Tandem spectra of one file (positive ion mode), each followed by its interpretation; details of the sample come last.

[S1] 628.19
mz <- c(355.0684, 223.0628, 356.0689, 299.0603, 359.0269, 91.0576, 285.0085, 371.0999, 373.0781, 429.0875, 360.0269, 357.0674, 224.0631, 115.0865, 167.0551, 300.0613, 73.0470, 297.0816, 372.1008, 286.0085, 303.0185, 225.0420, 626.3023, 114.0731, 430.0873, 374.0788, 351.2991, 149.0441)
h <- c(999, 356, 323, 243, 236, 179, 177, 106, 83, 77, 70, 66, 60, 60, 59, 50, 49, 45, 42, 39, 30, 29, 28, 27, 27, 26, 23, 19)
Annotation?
Reads as siloxane background ion. RT 21.0 min.

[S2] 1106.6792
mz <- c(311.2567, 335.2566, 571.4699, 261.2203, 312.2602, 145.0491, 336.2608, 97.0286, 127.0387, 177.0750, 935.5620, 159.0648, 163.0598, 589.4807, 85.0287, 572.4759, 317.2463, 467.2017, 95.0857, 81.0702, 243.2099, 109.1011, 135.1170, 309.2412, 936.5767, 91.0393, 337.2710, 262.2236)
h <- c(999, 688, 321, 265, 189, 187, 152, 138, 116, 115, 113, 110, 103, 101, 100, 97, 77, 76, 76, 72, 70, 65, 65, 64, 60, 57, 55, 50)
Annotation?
By mass alone: 135.1170 C10H15+, 109.1011 C8H13+, 97.0286 C5H5O2+, 95.0857 C7H11+, 91.0393 C3H7O3+, 85.0287 C4H5O2+, 81.0702 C6H9+. Formula: undetermined. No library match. RT 21.0 min.

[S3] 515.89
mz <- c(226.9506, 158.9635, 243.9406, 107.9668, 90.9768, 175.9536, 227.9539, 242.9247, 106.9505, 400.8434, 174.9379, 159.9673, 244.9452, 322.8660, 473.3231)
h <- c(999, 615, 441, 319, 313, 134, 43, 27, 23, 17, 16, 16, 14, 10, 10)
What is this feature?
Reads as inorganic or metal-containing ion. RT 21.1 min.

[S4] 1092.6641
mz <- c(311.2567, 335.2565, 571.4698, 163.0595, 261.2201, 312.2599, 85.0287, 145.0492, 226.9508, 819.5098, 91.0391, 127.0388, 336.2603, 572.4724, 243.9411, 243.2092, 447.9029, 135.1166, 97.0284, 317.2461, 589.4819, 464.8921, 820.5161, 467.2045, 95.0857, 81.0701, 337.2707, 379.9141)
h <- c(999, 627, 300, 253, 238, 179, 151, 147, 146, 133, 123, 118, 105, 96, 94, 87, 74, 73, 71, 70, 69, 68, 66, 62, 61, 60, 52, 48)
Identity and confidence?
By mass alone: 135.1166 C10H15+, 95.0857 C7H11+, 91.0391 C3H7O3+, 85.0287 C4H5O2+, 81.0701 C6H9+. Formula: undetermined. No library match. RT 21.1 min.

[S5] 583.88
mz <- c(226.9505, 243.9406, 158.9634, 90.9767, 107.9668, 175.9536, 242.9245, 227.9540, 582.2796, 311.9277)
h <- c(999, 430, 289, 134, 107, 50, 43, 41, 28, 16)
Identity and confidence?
Reads as inorganic or metal-containing ion. RT 21.1 min.

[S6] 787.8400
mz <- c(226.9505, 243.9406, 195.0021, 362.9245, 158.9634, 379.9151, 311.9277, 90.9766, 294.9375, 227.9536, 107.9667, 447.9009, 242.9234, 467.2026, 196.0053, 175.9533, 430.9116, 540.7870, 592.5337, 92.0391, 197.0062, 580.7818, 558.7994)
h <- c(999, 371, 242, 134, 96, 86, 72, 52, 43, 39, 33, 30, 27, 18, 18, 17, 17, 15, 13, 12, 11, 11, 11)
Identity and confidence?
Reads as salt cluster ion (C10H10NO23Na12+). RT 21.1 min.

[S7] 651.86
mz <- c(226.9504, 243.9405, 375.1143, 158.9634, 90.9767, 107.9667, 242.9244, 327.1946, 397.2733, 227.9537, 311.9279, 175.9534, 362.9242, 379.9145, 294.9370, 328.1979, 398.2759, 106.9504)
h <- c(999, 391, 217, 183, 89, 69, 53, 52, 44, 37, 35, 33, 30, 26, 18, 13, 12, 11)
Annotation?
Reads as inorganic or metal-containing ion. RT 21.2 min.

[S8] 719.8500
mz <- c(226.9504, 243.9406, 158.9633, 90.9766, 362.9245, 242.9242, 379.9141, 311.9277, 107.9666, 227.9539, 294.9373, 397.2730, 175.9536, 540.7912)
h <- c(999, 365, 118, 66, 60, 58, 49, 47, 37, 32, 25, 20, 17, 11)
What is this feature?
Reads as salt cluster ion (C9H9NO21Na11+). RT 21.2 min.

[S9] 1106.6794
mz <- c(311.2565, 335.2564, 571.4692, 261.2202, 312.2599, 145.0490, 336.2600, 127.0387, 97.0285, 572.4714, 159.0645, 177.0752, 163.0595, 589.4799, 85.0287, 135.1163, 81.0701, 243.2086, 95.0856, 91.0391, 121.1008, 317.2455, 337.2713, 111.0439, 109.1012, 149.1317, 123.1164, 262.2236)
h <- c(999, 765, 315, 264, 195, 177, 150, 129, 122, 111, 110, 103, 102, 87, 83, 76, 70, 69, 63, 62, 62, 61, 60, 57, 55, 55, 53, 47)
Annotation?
By mass alone: 123.1164 C9H15+, 121.1008 C9H13+, 109.1012 C8H13+, 97.0285 C5H5O2+, 95.0856 C7H11+, 91.0391 C3H7O3+, 85.0287 C4H5O2+, 81.0701 C6H9+. Formula: undetermined. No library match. RT 21.3 min.

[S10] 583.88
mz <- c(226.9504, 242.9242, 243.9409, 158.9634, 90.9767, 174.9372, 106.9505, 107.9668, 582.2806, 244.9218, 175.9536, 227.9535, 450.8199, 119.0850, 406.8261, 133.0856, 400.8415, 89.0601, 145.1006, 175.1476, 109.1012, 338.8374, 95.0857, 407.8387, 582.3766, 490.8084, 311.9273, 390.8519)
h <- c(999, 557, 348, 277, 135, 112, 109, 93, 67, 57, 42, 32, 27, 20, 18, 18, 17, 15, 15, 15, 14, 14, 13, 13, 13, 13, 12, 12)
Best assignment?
Reads as inorganic or metal-containing ion. RT 21.3 min.

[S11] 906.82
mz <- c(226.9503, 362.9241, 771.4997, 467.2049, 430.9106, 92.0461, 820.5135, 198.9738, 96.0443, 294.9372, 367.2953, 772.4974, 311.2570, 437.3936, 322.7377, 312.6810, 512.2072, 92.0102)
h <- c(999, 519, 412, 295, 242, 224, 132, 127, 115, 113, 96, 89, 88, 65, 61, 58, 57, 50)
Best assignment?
Reads as salt cluster ion (C13H13O26Na14+). A better scan would help confirm this. RT 21.3 min.

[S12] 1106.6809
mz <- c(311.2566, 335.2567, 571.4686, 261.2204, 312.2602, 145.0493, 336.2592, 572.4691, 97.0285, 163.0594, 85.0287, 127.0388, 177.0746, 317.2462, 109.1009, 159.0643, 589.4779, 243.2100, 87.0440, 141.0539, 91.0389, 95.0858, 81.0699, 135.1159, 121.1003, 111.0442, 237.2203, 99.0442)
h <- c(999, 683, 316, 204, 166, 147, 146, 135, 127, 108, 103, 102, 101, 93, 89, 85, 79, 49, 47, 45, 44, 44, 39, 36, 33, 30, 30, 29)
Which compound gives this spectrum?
By mass alone: 109.1009 C8H13+, 97.0285 C5H5O2+, 85.0287 C4H5O2+. Formula: undetermined. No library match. RT 21.4 min.

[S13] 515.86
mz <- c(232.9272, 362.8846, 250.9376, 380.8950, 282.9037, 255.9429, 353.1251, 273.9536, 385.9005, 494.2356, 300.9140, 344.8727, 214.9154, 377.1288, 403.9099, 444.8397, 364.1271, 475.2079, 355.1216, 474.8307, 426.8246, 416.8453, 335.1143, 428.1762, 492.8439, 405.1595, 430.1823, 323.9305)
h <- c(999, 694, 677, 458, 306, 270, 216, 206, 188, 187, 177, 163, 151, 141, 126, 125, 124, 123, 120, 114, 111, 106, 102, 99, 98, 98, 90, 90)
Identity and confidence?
Reads as inorganic or metal-containing ion. RT 21.5 min.

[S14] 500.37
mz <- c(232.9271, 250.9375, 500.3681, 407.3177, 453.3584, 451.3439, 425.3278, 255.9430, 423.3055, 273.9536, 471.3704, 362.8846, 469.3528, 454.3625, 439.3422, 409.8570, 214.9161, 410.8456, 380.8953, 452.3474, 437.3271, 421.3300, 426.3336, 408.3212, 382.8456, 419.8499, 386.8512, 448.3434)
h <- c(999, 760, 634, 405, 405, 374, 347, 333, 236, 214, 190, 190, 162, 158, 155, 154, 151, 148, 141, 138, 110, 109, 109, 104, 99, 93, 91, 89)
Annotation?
Formula: undetermined. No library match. RT 21.5 min.

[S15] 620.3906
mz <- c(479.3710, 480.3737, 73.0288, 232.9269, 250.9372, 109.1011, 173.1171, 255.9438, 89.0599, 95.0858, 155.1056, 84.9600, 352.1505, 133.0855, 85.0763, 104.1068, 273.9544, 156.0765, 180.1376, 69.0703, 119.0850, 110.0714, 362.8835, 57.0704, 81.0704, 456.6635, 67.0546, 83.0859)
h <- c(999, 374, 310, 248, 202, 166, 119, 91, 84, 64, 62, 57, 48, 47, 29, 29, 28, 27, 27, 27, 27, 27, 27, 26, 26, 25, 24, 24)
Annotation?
By mass alone: 109.1011 C8H13+, 95.0858 C7H11+, 89.0599 C4H9O2+, 73.0288 C3H5O2+. Formula: undetermined. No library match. RT 21.5 min.

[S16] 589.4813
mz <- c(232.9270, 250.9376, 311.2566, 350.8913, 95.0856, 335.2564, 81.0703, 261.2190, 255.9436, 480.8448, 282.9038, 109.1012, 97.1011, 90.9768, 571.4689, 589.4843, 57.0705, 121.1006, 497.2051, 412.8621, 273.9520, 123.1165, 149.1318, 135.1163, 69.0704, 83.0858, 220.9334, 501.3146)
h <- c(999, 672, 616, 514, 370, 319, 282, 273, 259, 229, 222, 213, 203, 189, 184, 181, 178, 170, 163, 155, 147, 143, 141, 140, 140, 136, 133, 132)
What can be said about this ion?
By mass alone: 123.1165 C9H15+, 109.1012 C8H13+, 97.1011 C7H13+, 95.0856 C7H11+, 83.0858 C6H11+, 81.0703 C6H9+, 69.0704 C5H9+, 57.0705 C4H9+. Formula: undetermined. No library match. RT 21.5 min.

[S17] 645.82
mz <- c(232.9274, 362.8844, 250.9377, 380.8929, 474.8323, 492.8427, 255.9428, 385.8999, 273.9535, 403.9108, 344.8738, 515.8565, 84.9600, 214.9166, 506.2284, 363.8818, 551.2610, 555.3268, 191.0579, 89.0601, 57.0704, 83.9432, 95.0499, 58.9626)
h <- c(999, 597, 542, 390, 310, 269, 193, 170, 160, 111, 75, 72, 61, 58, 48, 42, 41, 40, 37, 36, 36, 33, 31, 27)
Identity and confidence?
Reads as inorganic or metal-containing ion. RT 21.5 min.

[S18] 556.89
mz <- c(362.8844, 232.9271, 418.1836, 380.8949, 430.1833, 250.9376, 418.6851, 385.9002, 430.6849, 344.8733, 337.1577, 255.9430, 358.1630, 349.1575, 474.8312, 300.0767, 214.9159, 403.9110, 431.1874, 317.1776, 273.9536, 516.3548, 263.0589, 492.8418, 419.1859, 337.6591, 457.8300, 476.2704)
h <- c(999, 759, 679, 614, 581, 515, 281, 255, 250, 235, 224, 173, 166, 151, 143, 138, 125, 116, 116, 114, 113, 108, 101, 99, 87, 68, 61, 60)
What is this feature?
Reads as inorganic or metal-containing ion. A better scan would help confirm this. RT 21.5 min.

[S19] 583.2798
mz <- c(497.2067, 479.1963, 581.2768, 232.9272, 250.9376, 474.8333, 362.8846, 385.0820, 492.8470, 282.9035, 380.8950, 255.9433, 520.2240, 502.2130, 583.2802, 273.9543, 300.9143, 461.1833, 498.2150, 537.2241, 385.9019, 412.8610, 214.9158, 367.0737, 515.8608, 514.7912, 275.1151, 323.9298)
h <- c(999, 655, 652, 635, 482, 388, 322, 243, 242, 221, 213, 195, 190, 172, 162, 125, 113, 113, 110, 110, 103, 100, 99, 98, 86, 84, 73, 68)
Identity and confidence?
Formula: undetermined. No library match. RT 21.5 min.

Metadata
Organism: Nostoc punctiforme
MS platform: Q Exactive
Preparation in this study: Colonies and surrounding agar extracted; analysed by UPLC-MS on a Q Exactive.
Genotype: pks2 knockout
Extract: agar surrounding colonies
Strain: ATCC 29133 (PCC 73102)
Study: Nostoc punctiforme ATCC 29133
